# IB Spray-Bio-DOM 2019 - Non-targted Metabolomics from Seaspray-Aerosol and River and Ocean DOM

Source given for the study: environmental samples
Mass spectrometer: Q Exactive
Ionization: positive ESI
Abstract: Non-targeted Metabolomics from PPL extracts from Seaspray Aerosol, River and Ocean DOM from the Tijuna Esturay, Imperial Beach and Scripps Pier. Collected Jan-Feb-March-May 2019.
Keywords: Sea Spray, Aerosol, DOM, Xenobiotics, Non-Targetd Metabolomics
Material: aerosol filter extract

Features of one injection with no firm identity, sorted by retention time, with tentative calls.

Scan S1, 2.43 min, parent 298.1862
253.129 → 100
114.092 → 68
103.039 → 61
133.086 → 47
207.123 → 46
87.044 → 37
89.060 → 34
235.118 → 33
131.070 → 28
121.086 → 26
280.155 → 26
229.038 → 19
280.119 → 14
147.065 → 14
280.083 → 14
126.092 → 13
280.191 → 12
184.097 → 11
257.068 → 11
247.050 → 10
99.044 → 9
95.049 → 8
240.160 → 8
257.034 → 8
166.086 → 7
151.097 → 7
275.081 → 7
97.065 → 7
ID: Composition C12H28NO7+; not identified further. This scan alone may not settle the call. Estimated probability 0.94.
Peak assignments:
253.129 = C10H21O7+ loss of C2H7N
235.118 = C10H19O6+ loss of C2H9NO
207.123 = C9H19O5+ loss of C3H9NO2
184.097 = C9H14NO3+
166.086 = C9H12NO2+
151.097 = C6H15O4+
147.065 = C6H11O4+
131.070 = C6H11O3+
103.039 = C4H7O3+
99.044 = C5H7O2+
97.065 = C6H9O+
95.049 = C6H7O+
89.060 = C4H9O2+
87.044 = C4H7O2+

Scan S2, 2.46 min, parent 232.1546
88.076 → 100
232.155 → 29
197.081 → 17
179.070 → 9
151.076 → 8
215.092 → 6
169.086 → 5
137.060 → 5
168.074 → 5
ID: Best ion formula, uncertain: C11H22NO4+. Estimated probability 0.78.
Peak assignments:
232.155 = C11H22NO4+ (precursor)
169.086 = C9H13O3+ loss of C2H9NO
151.076 = C9H11O2+ loss of C2H11NO2
137.060 = C8H9O2+ loss of C3H13NO2
88.076 = C4H10NO+

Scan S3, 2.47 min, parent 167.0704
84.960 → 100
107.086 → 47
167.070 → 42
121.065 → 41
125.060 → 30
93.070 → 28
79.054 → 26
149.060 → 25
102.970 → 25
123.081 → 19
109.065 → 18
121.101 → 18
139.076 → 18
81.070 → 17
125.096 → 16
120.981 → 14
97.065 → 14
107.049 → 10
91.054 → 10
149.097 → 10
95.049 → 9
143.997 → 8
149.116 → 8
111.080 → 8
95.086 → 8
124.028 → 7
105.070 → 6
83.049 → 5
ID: Composition C9H11O3+; not identified further. Estimated probability 1.00.
Peak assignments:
167.070 = C9H11O3+ (precursor)
149.060 = C9H9O2+ loss of H2O
139.076 = C8H11O2+ loss of CO
125.060 = C7H9O2+ loss of C2H2O
121.065 = C8H9O+ loss of CH2O2
111.080 = C7H11O+ loss of C2O2
109.065 = C7H9O+ loss of C2H2O2
107.049 = C7H7O+ loss of C2H4O2
105.070 = C8H9+ loss of CH2O3
97.065 = C6H9O+ loss of C3H2O2
95.086 = C7H11+ loss of C2O3
95.049 = C6H7O+ loss of C3H4O2
93.070 = C7H9+ loss of C2H2O3
91.054 = C7H7+ loss of C2H4O3
83.049 = C5H7O+ loss of C4H4O2
81.070 = C6H9+ loss of C3H2O3
79.054 = C6H7+ loss of C3H4O3

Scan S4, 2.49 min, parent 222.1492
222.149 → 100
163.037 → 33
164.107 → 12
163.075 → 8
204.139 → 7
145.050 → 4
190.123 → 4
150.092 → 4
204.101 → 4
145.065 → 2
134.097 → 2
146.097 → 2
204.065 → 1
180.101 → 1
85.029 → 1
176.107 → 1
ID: Best ion formula, uncertain: C13H20NO2+.

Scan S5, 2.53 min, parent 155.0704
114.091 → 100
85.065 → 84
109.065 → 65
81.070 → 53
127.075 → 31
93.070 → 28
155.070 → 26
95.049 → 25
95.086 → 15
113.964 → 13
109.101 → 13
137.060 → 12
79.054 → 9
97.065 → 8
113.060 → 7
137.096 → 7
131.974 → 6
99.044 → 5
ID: Composition C8H11O3+; not identified further. Estimated probability 0.99.
Peak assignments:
155.070 = C8H11O3+ (precursor)
137.060 = C8H9O2+ loss of H2O
127.075 = C7H11O2+ loss of CO
113.060 = C6H9O2+ loss of C2H2O
109.065 = C7H9O+ loss of CH2O2
99.044 = C5H7O2+ loss of C3H4O
97.065 = C6H9O+ loss of C2H2O2
95.049 = C6H7O+ loss of C2H4O2
93.070 = C7H9+ loss of CH2O3
85.065 = C5H9O+ loss of C3H2O2
81.070 = C6H9+ loss of C2H2O3
79.054 = C6H7+ loss of C2H4O3

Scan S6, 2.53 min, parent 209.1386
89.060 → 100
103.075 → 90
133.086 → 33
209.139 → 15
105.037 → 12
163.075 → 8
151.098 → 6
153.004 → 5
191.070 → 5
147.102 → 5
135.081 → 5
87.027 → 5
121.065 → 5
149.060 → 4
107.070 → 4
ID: [M+H]+ of C9H20O5, probably COCCOCCOCCOCCO. Estimated probability 0.80.
Ranked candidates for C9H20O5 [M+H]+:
COCCOCCOCCOCCO (0.80)
none of these (0.20)
Peak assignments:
209.139 = C9H21O5+ (precursor)
151.098 = C6H15O4+ (piece *OCCOCCOCCO)
147.102 = C7H15O3+ (piece *CCOCCOCCOC)
121.065 = C8H9O+ loss of CH12O4
107.070 = C4H11O3+ (piece *OCCOCCO)
103.075 = C5H11O2+ (piece *CCOCCOC)
89.060 = C4H9O2+

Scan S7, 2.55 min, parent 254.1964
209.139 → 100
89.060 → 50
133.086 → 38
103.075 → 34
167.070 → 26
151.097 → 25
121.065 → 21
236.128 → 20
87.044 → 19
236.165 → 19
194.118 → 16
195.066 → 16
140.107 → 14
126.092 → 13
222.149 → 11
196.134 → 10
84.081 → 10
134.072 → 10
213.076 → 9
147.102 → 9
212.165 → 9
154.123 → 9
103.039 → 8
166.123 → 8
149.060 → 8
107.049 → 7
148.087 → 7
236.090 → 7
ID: Ion C11H28NO5+, likely [M+NH4]+ of C11H24O5; structure open. This scan alone may not settle the call. Estimated probability 0.87.
Peak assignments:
209.139 = C9H21O5+ loss of C2H7N
166.123 = C10H16NO+ loss of CH12O4
154.123 = C9H16NO+
151.097 = C6H15O4+
121.065 = C8H9O+
107.049 = C7H7O+
103.075 = C5H11O2+
103.039 = C4H7O3+
89.060 = C4H9O2+
87.044 = C4H7O2+

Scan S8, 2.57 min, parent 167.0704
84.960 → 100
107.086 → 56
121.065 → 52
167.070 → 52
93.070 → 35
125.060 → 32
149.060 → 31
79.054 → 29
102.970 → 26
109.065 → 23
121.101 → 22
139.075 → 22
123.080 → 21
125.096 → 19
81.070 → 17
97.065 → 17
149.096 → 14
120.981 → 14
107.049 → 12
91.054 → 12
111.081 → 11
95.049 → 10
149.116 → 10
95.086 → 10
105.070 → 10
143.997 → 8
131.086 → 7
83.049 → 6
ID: Composition C9H11O3+; not identified further. Estimated probability 1.00.
Peak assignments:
167.070 = C9H11O3+ (precursor)
149.060 = C9H9O2+ loss of H2O
139.075 = C8H11O2+ loss of CO
125.060 = C7H9O2+ loss of C2H2O
121.065 = C8H9O+ loss of CH2O2
111.081 = C7H11O+ loss of C2O2
109.065 = C7H9O+ loss of C2H2O2
107.049 = C7H7O+ loss of C2H4O2
105.070 = C8H9+ loss of CH2O3
97.065 = C6H9O+ loss of C3H2O2
95.086 = C7H11+ loss of C2O3
95.049 = C6H7O+ loss of C3H4O2
93.070 = C7H9+ loss of C2H2O3
91.054 = C7H7+ loss of C2H4O3
83.049 = C5H7O+ loss of C4H4O2
81.070 = C6H9+ loss of C3H2O3
79.054 = C6H7+ loss of C3H4O3
